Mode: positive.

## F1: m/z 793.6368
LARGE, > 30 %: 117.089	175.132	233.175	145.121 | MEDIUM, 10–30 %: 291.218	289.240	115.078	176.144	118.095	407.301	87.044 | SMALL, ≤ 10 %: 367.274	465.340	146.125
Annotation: Low-mass fragments fit 87.044 C4H7O2+. Eluted at 8.9 min.

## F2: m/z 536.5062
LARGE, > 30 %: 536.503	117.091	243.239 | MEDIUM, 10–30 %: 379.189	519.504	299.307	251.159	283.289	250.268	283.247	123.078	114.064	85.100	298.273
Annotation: Ion formula C34H66NO3+; adduct and structure open. This scan alone may not settle the call. Eluted at 9.0 min.

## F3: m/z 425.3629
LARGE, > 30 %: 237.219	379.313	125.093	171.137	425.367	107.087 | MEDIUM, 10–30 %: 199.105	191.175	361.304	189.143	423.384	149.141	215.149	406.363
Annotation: Ion formula probably C26H49O4+. This scan alone may not settle the call. Much of the strong signal is not assigned to this ion. Eluted at 9.0 min.

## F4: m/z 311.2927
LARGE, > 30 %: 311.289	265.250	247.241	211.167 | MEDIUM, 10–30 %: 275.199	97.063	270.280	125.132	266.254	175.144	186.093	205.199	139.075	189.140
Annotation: Precursor loses C2H6O to 265.250. Candidate ion formulas, none certain: C20H39O2+ 0.50. Top candidate: [M+H]+ of C20H38O2. If C20H39O2+: main product ions: 265.250 C18H33O+, 247.241 C18H31+, 211.167 C13H23O2+. Eluted at 8.9 min.

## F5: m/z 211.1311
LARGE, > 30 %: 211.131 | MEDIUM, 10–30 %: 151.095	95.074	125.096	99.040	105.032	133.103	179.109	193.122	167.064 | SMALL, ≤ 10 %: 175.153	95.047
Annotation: Ion formula probably C12H19O3+. This scan alone may not settle the call. Eluted at 8.8 min.

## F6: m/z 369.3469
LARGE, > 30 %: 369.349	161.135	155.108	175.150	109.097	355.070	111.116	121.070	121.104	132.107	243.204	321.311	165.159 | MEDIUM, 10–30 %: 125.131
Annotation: Low-mass fragments fit 125.131 C9H17+, 111.116 C8H15+. Eluted at 9.0 min.

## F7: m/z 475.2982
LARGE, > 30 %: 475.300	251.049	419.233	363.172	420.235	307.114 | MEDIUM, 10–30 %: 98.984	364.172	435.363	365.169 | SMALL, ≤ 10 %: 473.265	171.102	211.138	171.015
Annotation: Precursor loses C4H8 to 419.233. Eluted at 9.1 min.

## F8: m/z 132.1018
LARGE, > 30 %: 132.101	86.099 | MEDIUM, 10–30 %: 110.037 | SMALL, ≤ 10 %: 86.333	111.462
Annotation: Ion formula C6H14NO2+; adduct and structure open. This scan alone may not settle the call. Eluted at 8.9 min.

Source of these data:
Organism: Homo sapiens
Mass spectrometer: maXis
Preparation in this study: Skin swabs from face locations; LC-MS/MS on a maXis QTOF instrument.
Time: day 1, 8 hours after first use
Material: facial skin swab
Treatment: Colgate facial cleanser
Study: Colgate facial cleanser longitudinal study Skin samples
